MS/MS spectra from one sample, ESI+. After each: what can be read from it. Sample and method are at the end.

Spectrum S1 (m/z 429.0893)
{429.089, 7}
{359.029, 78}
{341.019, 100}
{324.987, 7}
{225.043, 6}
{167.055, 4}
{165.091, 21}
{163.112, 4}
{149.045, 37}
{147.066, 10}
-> Reads as siloxane background ion. It comes off at 995 s.

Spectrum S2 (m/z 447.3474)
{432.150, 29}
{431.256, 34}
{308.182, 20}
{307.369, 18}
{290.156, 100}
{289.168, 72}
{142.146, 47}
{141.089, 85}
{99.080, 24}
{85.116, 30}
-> Best ion formula, uncertain: C28H47O4+. Some main peaks are unassigned, so the spectrum may be mixed. It comes off at 999 s.

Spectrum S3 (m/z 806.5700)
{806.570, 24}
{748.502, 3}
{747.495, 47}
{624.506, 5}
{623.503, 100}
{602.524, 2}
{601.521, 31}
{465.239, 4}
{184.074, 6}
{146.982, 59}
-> Best ion formula, uncertain: C44H82NNaO8P+. It comes off at 1156 s.
Annotated peaks: 146.982 C2H5NaO4P+; 747.495 C41H73NaO8P+ (C3H9N lost); 806.570 C44H82NNaO8P+ precursor

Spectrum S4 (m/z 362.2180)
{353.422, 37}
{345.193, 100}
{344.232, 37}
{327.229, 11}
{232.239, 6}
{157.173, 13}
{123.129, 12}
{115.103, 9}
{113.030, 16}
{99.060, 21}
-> Composition C17H32NO7+; not identified further. A better scan would help confirm this. It comes off at 996 s.

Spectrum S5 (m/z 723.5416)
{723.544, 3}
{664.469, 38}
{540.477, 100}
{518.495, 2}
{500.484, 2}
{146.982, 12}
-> A weak lead: SM 34:2;O2, C39H77N2O6P, [M+Na]+. It comes off at 992 s.
Annotated peaks: 146.982 C2H5NaO4P+; 664.469 C36H68NNaO6P+ (C3H9N lost); 723.544 C39H77N2NaO6P+ precursor

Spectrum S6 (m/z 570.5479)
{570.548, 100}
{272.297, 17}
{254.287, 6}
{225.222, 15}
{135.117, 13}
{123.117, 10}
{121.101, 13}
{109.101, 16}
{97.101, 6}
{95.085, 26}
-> Fragments with one fitting formula: 135.117 C10H15+, 123.117 C9H15+, 121.101 C9H13+, 109.101 C8H13+, 97.101 C7H13+, 95.085 C7H11+. It comes off at 972 s.

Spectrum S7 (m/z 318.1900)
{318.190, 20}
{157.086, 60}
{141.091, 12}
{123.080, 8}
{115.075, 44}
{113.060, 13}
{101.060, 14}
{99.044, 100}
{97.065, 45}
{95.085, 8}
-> C15H28NO6+; most likely C15H24O6 as [M+NH4]+. No structure assigned. It comes off at 1006 s.
Ranked candidates for C15H24O6 [M+NH4]+: CC=COC1C(C2COC(C)(C)O2)OC2OC(C)(C)OC21 0.11; none of these 0.89
Annotated peaks: 95.085 C7H11+; 97.065 C6H9O+; 99.044 C5H7O2+; 101.060 C5H9O2+; 113.060 C6H9O2+; 115.075 C6H11O2+; 123.080 C8H11O+ (C7H17NO5 lost); 141.091 C8H13O2+ (C7H15NO4 lost); 157.086 C8H13O3+ (C7H15NO3 lost); 318.190 C15H28NO6+ precursor

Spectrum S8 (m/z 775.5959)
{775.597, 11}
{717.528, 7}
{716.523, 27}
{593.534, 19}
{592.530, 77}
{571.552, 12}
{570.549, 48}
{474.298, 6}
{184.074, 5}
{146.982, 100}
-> Best ion formula, uncertain: C42H84N2O8P+. A better scan would help confirm this. It comes off at 1167 s.
Annotated peaks: 184.074 C5H15NO4P+; 474.298 C24H45NO6P+; 570.549 C35H72NO4+; 592.530 C37H70NO4+ (C5H14NO4P lost); 716.523 C39H75NO8P+ (C3H9N lost); 775.597 C42H84N2O8P+ precursor

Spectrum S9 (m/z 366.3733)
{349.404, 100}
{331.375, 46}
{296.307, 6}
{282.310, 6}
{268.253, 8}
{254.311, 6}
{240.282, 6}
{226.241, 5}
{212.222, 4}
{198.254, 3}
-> Composition C24H48NO+; not identified further. A better scan would help confirm this. Some main peaks are unassigned, so the spectrum may be mixed. It comes off at 1004 s.

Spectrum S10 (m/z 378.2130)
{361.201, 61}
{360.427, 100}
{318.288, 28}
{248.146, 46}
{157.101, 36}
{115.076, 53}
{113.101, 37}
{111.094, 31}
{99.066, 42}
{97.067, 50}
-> Fragments with one fitting formula: 157.101 C12H13+, 115.076 C6H11O2+, 99.066 C3H7N4+. It comes off at 1015 s.

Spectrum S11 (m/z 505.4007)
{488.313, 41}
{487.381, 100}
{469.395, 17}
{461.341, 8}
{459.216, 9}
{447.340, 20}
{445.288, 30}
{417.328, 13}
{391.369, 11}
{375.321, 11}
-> Best ion formula, uncertain: C30H53N2O4+. A better scan would help confirm this. It comes off at 980 s.

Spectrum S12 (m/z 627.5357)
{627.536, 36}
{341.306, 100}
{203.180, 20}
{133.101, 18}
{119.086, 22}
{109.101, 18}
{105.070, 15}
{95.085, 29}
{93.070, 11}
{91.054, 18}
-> Best ion formula, uncertain: C41H71O4+. It comes off at 1018 s.
Annotated peaks: 91.054 C7H7+; 93.070 C7H9+; 95.085 C7H11+; 105.070 C8H9+; 109.101 C8H13+; 119.086 C9H11+; 133.101 C10H13+; 203.180 C15H23+; 341.306 C21H41O3+; 627.536 C41H71O4+ precursor

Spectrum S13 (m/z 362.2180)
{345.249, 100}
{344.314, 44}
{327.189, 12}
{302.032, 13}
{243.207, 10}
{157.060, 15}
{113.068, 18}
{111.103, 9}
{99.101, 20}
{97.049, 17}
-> Best ion formula, uncertain: C17H32NO7+. A better scan would help confirm this. It comes off at 1016 s.

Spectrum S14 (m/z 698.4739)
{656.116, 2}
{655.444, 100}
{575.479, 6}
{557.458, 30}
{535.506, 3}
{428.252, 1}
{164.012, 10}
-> Composition C36H70NNaO8P+; not identified further. A better scan would help confirm this. Some main peaks are unassigned, so the spectrum may be mixed. It comes off at 1091 s.

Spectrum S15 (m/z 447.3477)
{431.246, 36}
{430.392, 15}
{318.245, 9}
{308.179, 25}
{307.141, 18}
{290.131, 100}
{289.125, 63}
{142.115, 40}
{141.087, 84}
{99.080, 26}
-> Best ion formula, uncertain: C28H47O4+. A better scan would help confirm this. Some main peaks are unassigned, so the spectrum may be mixed. It comes off at 1088 s.

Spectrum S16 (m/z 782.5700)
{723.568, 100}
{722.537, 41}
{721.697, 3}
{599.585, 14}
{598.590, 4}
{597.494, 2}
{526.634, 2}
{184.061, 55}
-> Likely the lipid PC 36:4 (C44H80NO8P, [M+H]+). It comes off at 1144 s.
Annotated peaks: 184.061 C8H10NO4+; 723.568 C43H80O6P+ (CHNO2 lost)

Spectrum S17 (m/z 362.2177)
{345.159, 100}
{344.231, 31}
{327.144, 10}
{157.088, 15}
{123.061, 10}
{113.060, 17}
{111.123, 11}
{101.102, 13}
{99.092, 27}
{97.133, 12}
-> Composition C17H32NO7+; not identified further. A better scan would help confirm this. It comes off at 979 s.

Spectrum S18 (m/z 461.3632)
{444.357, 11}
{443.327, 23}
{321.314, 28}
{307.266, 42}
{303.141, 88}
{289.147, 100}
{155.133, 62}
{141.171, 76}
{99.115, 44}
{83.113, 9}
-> Best ion formula, uncertain: C29H49O4+. A better scan would help confirm this. Some main peaks are unassigned, so the spectrum may be mixed. It comes off at 990 s.

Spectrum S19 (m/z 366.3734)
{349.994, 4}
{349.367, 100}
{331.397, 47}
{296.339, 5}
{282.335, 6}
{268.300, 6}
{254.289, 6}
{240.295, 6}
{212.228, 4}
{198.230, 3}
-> Composition C24H48NO+; not identified further. A better scan would help confirm this. It comes off at 995 s.

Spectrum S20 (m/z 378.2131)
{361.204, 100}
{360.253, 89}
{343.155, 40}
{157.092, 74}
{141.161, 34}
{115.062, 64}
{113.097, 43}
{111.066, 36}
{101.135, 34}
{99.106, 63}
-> Best ion formula, uncertain: C17H32NO8+. A better scan would help confirm this. It comes off at 1056 s.

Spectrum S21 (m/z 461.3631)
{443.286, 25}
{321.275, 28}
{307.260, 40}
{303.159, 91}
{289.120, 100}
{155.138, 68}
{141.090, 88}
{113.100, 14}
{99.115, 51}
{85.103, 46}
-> Best ion formula, uncertain: C29H49O4+. A better scan would help confirm this. Some main peaks are unassigned, so the spectrum may be mixed. It comes off at 999 s.

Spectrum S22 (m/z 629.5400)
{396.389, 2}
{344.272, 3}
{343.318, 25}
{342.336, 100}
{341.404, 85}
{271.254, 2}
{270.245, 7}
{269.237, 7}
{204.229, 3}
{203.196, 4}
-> Best ion formula, uncertain: C41H71O4+. The selected precursor is its M+2 isotope peak. It comes off at 1024 s.

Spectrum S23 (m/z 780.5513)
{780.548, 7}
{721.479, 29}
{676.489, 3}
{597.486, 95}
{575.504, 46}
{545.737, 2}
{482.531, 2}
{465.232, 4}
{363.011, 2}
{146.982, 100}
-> C42H80NNaO8P+; most likely C42H80NO8P as [M+Na]+. No structure assigned. It comes off at 1152 s.
Annotated peaks: 146.982 C2H5NaO4P+; 721.479 C39H71NaO8P+ (C3H9N lost); 780.548 C42H80NNaO8P+ precursor

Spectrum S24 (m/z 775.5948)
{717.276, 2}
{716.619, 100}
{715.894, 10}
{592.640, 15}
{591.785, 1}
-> Best ion formula, uncertain: C42H84N2O8P+. A better scan would help confirm this. It comes off at 1175 s.

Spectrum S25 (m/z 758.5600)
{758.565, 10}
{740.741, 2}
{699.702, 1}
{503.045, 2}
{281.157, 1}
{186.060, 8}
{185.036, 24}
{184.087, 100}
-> Candidate ion formulas, none certain: C42H82NO6P2+ 0.15. It comes off at 1073 s.

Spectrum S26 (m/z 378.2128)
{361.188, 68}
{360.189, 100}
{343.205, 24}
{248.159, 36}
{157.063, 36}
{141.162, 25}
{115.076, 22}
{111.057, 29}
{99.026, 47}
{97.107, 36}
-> Mass differences fit NH3 to 361.188. Fragments with one fitting formula: 115.076 C6H11O2+. It comes off at 1027 s.

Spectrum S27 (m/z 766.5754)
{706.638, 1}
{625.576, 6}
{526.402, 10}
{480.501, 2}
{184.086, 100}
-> Best ion formula, uncertain: C44H81NO7P+. A better scan would help confirm this. It comes off at 1193 s.
Annotated peaks: 526.402 C30H57NO4P+

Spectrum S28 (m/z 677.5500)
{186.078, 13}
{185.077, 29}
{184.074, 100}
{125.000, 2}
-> Best ion formula, uncertain: C37H76N2O6P+. The selected precursor is its M+2 isotope peak. It comes off at 973 s.

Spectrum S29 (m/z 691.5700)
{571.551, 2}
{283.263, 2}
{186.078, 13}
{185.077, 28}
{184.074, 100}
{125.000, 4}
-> Reads as inorganic or metal-containing ion. A better scan would help confirm this. It comes off at 1035 s.

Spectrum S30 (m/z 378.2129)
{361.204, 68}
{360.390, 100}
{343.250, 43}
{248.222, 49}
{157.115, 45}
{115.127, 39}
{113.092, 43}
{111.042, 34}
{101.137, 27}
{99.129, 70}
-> Best ion formula, uncertain: C17H32NO8+. A better scan would help confirm this. It comes off at 976 s.

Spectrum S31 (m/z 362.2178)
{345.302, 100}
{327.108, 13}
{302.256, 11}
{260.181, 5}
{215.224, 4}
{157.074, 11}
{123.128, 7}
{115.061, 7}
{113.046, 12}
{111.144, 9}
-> Composition C17H32NO7+; not identified further. A better scan would help confirm this. It comes off at 1077 s.

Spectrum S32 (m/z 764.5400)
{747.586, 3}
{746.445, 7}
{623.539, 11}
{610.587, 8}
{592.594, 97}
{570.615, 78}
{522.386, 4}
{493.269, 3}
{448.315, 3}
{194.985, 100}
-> Best ion formula, uncertain: C40H79NO10P+. A better scan would help confirm this. It comes off at 970 s.
Annotated peaks: 623.539 C35H76O6P+ (C5H3NO4 lost)

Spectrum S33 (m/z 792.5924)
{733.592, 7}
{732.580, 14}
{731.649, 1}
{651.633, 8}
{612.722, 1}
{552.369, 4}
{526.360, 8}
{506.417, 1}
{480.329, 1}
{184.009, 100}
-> Best ion formula, uncertain: C46H83NO7P+. A better scan would help confirm this. It comes off at 1193 s.

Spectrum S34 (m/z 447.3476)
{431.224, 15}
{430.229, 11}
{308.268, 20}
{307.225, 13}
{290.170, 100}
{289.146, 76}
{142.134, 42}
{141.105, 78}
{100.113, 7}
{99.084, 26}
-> Best ion formula, uncertain: C28H47O4+. Some main peaks are unassigned, so the spectrum may be mixed. It comes off at 975 s.

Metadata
Organism or sample type: Homo sapiens
Acquired on: LTQ Velos ETD
Run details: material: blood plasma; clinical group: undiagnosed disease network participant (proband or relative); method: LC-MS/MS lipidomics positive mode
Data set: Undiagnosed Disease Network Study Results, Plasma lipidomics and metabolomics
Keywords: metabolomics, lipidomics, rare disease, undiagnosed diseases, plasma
